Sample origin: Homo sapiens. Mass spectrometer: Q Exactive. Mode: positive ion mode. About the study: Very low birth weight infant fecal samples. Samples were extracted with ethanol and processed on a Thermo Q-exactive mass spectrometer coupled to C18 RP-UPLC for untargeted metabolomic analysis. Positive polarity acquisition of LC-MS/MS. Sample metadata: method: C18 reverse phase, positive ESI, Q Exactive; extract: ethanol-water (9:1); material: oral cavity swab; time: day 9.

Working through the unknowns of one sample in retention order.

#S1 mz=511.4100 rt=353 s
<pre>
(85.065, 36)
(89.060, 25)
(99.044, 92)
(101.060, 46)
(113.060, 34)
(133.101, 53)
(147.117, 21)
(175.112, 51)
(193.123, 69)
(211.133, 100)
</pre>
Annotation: By mass alone: 147.117 C11H15+, 133.101 C10H13+, 113.060 C6H9O2+, 101.060 C5H9O2+, 99.044 C5H7O2+, 89.060 C4H9O2+, 85.065 C5H9O+. Often a marker: 89.060 (polyethylene glycol unit); isomers are possible.

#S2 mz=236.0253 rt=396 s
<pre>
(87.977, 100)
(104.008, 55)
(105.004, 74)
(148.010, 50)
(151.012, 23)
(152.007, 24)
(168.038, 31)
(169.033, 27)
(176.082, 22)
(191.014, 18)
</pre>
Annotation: Unassigned.

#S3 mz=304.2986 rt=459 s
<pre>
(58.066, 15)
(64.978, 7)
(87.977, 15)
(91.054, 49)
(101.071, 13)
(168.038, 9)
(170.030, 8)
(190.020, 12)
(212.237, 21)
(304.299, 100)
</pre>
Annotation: The ion is C21H38N+. A better scan would help confirm this. Estimated probability 0.90.
Peaks:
304.299 C21H38N+ (precursor)
212.237 C14H30N+
91.054 C7H7+
58.066 C3H8N+

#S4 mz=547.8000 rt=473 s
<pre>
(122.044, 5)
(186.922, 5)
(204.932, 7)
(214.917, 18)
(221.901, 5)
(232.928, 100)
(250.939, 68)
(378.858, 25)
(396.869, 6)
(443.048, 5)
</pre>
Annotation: Likely inorganic or metal-containing ion. Estimated probability 0.80.
